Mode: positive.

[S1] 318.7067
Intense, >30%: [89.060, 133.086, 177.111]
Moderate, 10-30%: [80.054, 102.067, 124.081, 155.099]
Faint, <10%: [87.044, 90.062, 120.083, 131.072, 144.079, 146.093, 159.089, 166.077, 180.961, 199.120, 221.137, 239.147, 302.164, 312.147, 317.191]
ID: Small ions: 89.060 C4H9O2+, 87.044 C4H7O2+. Commonly read as 89.060 (polyethylene glycol unit), though other structures fit. Observed at 3.1 min.

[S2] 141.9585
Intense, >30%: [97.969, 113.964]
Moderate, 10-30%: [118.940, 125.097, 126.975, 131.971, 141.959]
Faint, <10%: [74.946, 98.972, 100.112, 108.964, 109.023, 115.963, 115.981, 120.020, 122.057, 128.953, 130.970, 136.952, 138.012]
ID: Likely inorganic or metal-containing ion. Estimated probability 0.80. Observed at 2.7 min.

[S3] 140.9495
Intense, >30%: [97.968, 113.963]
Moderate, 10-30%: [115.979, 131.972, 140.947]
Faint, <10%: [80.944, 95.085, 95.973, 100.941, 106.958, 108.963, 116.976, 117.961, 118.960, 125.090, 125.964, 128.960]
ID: Likely inorganic or metal-containing ion. Estimated probability 0.80. Observed at 1.3 min.

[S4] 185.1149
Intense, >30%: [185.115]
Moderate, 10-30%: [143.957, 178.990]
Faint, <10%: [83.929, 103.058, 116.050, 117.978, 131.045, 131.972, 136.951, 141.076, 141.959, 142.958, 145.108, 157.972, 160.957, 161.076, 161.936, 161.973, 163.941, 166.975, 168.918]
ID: Small ions: 141.076 C5H9N4O+. Observed at 2.8 min.

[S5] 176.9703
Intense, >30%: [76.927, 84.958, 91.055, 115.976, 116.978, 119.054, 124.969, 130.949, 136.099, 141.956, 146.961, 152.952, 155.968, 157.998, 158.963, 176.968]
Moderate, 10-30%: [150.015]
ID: Likely inorganic or metal-containing ion. Estimated probability 0.65. Observed at 1.1 min.

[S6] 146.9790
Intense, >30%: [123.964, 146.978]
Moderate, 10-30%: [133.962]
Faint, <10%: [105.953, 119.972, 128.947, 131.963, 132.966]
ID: Likely inorganic or metal-containing ion. Estimated probability 0.80. Observed at 4.2 min.

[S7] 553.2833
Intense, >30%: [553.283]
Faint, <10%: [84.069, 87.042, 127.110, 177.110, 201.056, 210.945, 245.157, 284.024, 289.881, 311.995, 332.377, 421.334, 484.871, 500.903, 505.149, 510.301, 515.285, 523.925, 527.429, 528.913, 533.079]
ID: The ion is C23H46NaO13+. Another ion of the same compound would help confirm this. Observed at 3.1 min.

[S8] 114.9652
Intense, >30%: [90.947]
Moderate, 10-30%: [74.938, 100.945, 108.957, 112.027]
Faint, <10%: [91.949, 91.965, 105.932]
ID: Likely inorganic or metal-containing ion. Estimated probability 0.80. Observed at 1.1 min.

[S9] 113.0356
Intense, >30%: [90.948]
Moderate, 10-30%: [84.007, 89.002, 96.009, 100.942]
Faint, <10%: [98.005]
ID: Precursor loses NH3 to 96.009. Small ions: 96.009 C4H2NO2+. Observed at 0.6 min.

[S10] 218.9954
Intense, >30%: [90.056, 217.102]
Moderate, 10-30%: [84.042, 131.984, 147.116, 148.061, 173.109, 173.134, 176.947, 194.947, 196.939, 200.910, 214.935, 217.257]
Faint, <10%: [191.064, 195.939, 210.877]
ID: Precursor loses C3H6 to 176.947. Observed at 1.0 min.

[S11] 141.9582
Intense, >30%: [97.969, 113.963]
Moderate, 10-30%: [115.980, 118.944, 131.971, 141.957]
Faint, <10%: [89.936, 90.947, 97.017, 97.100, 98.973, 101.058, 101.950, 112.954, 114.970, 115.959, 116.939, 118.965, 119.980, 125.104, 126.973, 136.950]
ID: Likely inorganic or metal-containing ion. Estimated probability 0.80. Observed at 1.8 min.

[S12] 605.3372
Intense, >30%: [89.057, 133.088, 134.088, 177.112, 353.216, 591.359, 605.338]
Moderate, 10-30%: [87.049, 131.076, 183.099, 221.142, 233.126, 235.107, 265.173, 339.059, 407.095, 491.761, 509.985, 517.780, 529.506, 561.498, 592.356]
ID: Tentative composition C26H53O15+. A better scan would help confirm this. Some main peaks are unassigned, so the spectrum may be mixed. Observed at 3.1 min.

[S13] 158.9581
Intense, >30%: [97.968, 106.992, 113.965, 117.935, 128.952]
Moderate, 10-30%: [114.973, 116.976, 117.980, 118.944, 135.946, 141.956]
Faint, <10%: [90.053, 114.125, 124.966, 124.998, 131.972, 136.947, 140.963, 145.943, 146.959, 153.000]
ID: Likely inorganic or metal-containing ion. Estimated probability 0.80. Observed at 1.0 min.

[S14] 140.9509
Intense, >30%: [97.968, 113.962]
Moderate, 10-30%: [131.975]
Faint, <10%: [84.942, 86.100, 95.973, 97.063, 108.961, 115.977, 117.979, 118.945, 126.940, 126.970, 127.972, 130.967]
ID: Likely inorganic or metal-containing ion. Estimated probability 0.80. Observed at 0.6 min.

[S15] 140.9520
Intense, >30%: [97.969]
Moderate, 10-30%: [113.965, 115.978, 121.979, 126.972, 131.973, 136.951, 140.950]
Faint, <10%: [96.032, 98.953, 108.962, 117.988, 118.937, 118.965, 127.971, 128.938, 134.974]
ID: Likely inorganic or metal-containing ion. Estimated probability 0.80. Observed at 1.7 min.

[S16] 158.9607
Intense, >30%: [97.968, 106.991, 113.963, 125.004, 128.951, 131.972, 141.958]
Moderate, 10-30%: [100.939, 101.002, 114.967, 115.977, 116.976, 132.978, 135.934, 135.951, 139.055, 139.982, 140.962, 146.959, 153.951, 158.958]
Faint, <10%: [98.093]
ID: Likely inorganic or metal-containing ion. Estimated probability 0.65. Observed at 1.3 min.

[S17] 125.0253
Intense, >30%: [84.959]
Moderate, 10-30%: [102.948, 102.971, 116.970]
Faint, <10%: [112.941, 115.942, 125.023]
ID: Likely inorganic or metal-containing ion. Estimated probability 0.65. Observed at 0.9 min.

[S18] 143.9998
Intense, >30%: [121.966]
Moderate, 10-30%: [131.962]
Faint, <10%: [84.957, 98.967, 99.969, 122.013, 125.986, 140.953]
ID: Likely inorganic or metal-containing ion. Estimated probability 0.80. Observed at 4.1 min.

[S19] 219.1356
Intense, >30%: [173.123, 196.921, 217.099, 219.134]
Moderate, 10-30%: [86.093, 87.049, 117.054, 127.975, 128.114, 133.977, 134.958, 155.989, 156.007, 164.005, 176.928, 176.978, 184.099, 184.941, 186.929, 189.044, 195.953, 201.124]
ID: Precursor loses H2O to 201.124, H2O + NH3 to 184.099. Small ions: 117.054 C5H9O3+. Observed at 0.9 min.

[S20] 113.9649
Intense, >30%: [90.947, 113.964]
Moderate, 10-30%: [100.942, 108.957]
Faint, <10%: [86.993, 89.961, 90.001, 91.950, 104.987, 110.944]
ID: Probably not a sample metabolite as such: iron adduct ion, FeC2H4NO+. Estimated probability 0.96. Observed at 2.0 min.

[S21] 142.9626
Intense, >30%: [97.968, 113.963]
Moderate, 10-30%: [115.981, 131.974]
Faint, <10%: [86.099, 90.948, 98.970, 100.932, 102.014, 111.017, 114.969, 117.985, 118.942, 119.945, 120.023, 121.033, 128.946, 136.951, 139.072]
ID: Likely inorganic or metal-containing ion. Estimated probability 0.80. Observed at 0.6 min.

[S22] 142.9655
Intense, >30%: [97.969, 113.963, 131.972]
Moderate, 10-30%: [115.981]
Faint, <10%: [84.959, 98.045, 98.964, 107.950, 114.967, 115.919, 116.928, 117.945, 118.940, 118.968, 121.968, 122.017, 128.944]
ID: Likely inorganic or metal-containing ion. Estimated probability 0.80. Observed at 1.4 min.

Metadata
Species: Homo sapiens
Instrument: maXis impact HD
Sample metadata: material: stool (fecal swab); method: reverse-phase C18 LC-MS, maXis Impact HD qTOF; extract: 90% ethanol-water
Dataset: American Gut Phase 1 - Metabolomics
Keywords: human, stool, fecal, metabolome
